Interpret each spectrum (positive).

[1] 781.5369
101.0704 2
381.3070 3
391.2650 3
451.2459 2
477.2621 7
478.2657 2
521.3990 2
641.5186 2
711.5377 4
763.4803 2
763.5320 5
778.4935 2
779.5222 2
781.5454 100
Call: Low-mass fragments fit 101.0704 C4H9N2O+. tR 10.1 min.

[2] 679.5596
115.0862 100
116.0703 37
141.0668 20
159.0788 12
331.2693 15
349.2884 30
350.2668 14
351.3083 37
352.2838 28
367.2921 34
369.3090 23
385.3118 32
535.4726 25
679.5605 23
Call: Low-mass fragments fit 116.0703 C5H10NO2+, 115.0862 C5H11N2O+. tR 10.1 min.

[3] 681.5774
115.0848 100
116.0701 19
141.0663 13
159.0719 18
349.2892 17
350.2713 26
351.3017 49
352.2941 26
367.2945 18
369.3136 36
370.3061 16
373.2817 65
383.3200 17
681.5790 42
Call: C40H77N2O6+; most likely C40H76N2O6 as [M+H]+. No structure assigned. Class: Carboxylic acids and derivatives. tR 10.1 min.
Possible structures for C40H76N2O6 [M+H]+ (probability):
CCCCCCCCCCCCCC(CC(=O)NC(CCCN)C(=O)O)OC(=O)C(O)CCCCCCCCC1CC1CCCCCC, p=37%
CCCCCCCCCCCCCC(CC(=O)NC(CCCN)C(=O)O)OC(=O)CC(O)CCCCCCCC1CC1CCCCCC, p=32%
none of these, p=31%
Assigned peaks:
m/z 681.5790 C40H77N2O6+ (precursor)
m/z 369.3136 C26H41O+
m/z 367.2945 C21H39N2O3+
m/z 349.2892 C26H37+
m/z 141.0663 C6H9N2O2+
m/z 116.0701 C5H10NO2+

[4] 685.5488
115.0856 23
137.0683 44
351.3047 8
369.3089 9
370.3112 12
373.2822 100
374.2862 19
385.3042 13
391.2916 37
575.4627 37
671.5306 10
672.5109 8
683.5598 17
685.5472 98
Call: Best ion formula, uncertain: C40H74N2NaO5+. tR 10.1 min.
Possible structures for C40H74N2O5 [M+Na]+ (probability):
Cepaciamide A, CCCCCCCCCCCCCC(CC(=O)NC1CCCNC1=O)OC(=O)C(O)CCC1CC1CCCCCCCCCCCC, p=20%
CCCCCCCCCCCCCC(CC(=O)NC1CCCNC1=O)OC(=O)C(O)CCCCCCCCC1CC1CCCCCC, p=7%
none of these, p=73%
Assigned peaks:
m/z 685.5472 C40H74N2NaO5+ (precursor)
m/z 671.5306 C39H72N2NaO5+ (loss of CH2)
m/z 370.3112 C25H40NO+
m/z 351.3047 C26H39+
m/z 137.0683 C5H10N2NaO+
m/z 115.0856 C5H11N2O+

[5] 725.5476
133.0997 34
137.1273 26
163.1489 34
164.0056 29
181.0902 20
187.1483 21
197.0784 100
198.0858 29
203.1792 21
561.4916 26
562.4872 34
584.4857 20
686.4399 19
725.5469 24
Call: Low-mass fragments fit 163.1489 C12H19+. tR 10.2 min.

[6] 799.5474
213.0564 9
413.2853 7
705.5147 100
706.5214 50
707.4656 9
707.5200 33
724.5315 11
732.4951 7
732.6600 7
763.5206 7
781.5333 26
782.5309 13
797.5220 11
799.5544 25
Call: Mass differences fit H2O to 781.5333. tR 10.2 min.

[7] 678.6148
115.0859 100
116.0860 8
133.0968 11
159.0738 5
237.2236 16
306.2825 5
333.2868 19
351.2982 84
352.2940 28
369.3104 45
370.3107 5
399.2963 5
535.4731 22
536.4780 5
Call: Candidate ion formulas, none certain: C41H80N3O4+ (71% of fragment height). Low-mass fragments fit 115.0859 C5H11N2O+. tR 10.3 min.

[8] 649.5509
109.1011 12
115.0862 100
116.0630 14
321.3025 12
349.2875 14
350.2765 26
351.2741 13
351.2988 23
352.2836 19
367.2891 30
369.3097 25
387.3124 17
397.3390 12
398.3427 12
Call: Best ion formula, uncertain: C39H73N2O5+. tR 10.3 min.
Possible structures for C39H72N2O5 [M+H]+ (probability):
CCCCCCC=CCCCCCCCCC(O)C(=O)OC(CCCCCCCCCCCCC)CC(=O)NC1CCCNC1=O, p=19%
CCCCCC=CCC=CCCCCCCCC(=O)OC(CCCCCCCC)CCCCCCC(=O)NC(CCCN)C(=O)O, p=12%
CCCC=CCC=CCCCCCCCC(=O)OC(CCCCCCCCC)CCCCCCCC(=O)NC(CCCN)C(=O)O, p=4%
none of these, p=65%
Assigned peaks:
m/z 397.3390 C23H45N2O3+
m/z 369.3097 C21H41N2O3+
m/z 352.2836 C21H38NO3+
m/z 351.2988 C21H39N2O2+
m/z 349.2875 C26H37+
m/z 115.0862 C5H11N2O+
m/z 109.1011 C8H13+

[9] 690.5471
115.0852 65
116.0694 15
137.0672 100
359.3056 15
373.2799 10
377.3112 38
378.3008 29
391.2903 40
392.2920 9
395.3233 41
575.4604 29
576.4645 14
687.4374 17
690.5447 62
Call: Low-mass fragments fit 116.0694 C5H10NO2+, 115.0852 C5H11N2O+. tR 10.4 min.

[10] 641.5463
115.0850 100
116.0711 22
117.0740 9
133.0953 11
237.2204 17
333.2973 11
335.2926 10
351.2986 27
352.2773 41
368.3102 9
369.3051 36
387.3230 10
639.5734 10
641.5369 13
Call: Low-mass fragments fit 116.0711 C5H10NO2+, 115.0850 C5H11N2O+. tR 10.5 min.

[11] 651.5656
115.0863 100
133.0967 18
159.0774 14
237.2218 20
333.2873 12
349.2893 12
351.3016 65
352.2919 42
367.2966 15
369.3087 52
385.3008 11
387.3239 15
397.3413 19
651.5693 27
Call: Best ion formula, uncertain: C39H75N2O5+. Class: Carboxylic acids and derivatives. tR 10.6 min.
Possible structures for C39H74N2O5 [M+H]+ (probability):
CCCCCCCCC=CCCCCCCCC(=O)OC(CCCCCCCC)CCCCCCC(=O)NC(CCCN)C(=O)O, p=18%
CCCCCCC=CCCCCCCCC(=O)OC(CCCCCCCCC)CCCCCCCC(=O)NC(CCCN)C(=O)O, p=8%
none of these, p=74%
Assigned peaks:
m/z 651.5693 C39H75N2O5+ (precursor)
m/z 397.3413 C23H45N2O3+
m/z 387.3239 C21H43N2O4+
m/z 369.3087 C21H41N2O3+
m/z 367.2966 C21H39N2O3+
m/z 349.2893 C26H37+
m/z 333.2873 C21H37N2O+
m/z 237.2218 C16H29O+
m/z 159.0774 C6H11N2O3+
m/z 133.0967 C5H13N2O2+
m/z 115.0863 C5H11N2O+

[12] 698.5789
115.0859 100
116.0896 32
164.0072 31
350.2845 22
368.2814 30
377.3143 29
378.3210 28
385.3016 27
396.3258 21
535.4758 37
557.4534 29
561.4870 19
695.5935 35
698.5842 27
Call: Low-mass fragments fit 115.0859 C5H11N2O+. tR 10.6 min.

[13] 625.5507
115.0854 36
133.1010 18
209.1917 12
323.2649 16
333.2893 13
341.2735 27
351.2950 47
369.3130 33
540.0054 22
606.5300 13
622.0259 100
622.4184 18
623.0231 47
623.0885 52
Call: Low-mass fragments fit 133.1010 C10H13+, 115.0854 C5H11N2O+. tR 10.7 min.

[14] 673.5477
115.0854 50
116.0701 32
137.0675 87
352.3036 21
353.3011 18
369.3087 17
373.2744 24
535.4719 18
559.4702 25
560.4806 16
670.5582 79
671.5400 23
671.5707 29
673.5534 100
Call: Low-mass fragments fit 116.0701 C5H10NO2+, 115.0854 C5H11N2O+. tR 10.9 min.

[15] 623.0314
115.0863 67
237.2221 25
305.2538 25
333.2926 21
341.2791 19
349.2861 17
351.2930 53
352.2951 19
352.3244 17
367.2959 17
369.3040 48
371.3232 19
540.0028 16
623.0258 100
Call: Low-mass fragments fit 115.0863 C5H11N2O+. tR 10.9 min.

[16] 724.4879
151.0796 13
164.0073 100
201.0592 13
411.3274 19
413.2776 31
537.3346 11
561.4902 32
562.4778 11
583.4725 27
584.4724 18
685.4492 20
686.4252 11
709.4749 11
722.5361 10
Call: Best ion formula, uncertain: C38H72NNaO8P+. Class: Glycerophospholipids. tR 11.0 min.
Assigned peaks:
m/z 584.4724 C32H68NNaO4P+
m/z 561.4902 C36H65O4+
m/z 164.0073 C2H8NNaO4P+

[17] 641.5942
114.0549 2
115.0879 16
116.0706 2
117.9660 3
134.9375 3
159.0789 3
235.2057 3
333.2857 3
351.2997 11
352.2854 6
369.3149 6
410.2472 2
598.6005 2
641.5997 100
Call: Low-mass fragments fit 116.0706 C5H10NO2+, 114.0549 C5H8NO2+. tR 11.1 min.

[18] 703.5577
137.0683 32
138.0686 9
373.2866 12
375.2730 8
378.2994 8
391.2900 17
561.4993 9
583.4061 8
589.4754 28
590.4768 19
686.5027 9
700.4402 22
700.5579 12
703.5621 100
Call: Best ion formula, uncertain: C40H76N2NaO6+. Another ion of the same compound would help confirm this. tR 11.1 min.
Assigned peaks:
m/z 703.5621 C40H76N2NaO6+ (precursor)
m/z 589.4754 C35H66NaO5+
m/z 391.2900 C21H40N2NaO3+
m/z 137.0683 C5H10N2NaO+

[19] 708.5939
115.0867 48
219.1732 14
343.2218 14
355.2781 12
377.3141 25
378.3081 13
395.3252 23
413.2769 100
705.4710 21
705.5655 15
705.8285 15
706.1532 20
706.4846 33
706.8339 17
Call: Low-mass fragments fit 115.0867 C5H11N2O+. tR 11.2 min.

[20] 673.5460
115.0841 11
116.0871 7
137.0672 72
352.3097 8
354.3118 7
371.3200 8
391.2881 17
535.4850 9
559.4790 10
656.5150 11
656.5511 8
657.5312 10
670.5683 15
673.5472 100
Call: C39H74N2NaO5+; most likely C39H74N2O5 as [M+Na]+. No structure assigned. Another ion of the same compound would help confirm this. tR 11.3 min.
Assigned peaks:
m/z 673.5472 C39H74N2NaO5+ (precursor)
m/z 137.0672 C5H10N2NaO+

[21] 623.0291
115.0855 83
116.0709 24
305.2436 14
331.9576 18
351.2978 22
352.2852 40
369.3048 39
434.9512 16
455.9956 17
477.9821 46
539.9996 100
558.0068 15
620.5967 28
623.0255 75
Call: Low-mass fragments fit 116.0709 C5H10NO2+, 115.0855 C5H11N2O+. tR 11.3 min.

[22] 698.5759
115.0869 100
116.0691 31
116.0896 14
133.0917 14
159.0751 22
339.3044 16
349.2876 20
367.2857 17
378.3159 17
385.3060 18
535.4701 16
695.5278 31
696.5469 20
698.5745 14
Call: Low-mass fragments fit 116.0691 C5H10NO2+, 115.0869 C5H11N2O+. tR 11.4 min.

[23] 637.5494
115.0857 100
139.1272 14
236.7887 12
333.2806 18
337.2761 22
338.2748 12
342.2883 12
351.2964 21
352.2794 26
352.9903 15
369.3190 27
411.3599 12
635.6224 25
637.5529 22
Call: Low-mass fragments fit 115.0857 C5H11N2O+. tR 11.5 min.

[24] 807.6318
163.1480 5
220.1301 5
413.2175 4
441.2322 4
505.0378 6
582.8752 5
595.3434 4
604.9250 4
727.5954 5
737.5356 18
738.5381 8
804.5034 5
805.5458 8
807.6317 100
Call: Low-mass fragments fit 163.1480 C12H19+. tR 11.5 min.

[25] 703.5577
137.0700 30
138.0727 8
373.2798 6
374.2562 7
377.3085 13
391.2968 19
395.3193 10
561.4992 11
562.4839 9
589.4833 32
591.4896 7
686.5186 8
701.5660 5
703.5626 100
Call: Best ion formula, uncertain: C40H76N2NaO6+. Another ion of the same compound would help confirm this. tR 11.6 min.
Assigned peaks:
m/z 703.5626 C40H76N2NaO6+ (precursor)
m/z 391.2968 C23H39N2O3+
m/z 373.2798 C21H38N2NaO2+
m/z 137.0700 C7H9N2O+

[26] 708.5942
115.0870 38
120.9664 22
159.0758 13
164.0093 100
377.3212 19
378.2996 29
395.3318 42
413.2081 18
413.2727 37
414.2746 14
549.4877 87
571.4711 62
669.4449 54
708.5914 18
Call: Low-mass fragments fit 115.0870 C5H11N2O+. tR 11.7 min.

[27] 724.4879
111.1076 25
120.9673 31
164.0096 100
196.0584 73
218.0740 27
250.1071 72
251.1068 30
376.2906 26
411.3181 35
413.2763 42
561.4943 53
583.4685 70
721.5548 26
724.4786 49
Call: Best ion formula, uncertain: C38H72NNaO8P+. tR 11.8 min.
Assigned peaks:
m/z 724.4786 C38H72NNaO8P+ (precursor)
m/z 251.1068 C17H15O2+
m/z 250.1071 C13H16NO4+
m/z 120.9673 C2H2O4P+

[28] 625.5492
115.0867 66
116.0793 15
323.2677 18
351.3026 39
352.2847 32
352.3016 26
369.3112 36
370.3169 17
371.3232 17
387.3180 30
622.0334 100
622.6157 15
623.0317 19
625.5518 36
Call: Ion formula C37H73N2O5+; adduct and structure open. Class: Carboxylic acids and derivatives. tR 11.8 min.
Assigned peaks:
m/z 625.5518 C37H73N2O5+ (precursor)
m/z 387.3180 C21H43N2O4+
m/z 371.3232 C21H43N2O3+
m/z 369.3112 C21H41N2O3+
m/z 352.2847 C21H38NO3+
m/z 351.3026 C21H39N2O2+
m/z 323.2677 C19H35N2O2+
m/z 115.0867 C5H11N2O+

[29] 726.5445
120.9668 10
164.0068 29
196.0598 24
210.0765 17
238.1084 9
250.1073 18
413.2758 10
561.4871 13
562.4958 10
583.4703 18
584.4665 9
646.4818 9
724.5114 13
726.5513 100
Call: Unassigned. tR 11.8 min.

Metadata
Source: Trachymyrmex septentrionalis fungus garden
Instrument: maXis
Study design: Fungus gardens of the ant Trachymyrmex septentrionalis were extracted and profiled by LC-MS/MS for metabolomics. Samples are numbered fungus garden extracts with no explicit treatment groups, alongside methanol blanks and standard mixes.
Extract: DCM:MeOH 2:1
Method: C18 UHPLC, maXis Q-TOF ESI
Material: fungus garden
Title: 20180213 NSF FGA metadata MassIVE
Accession: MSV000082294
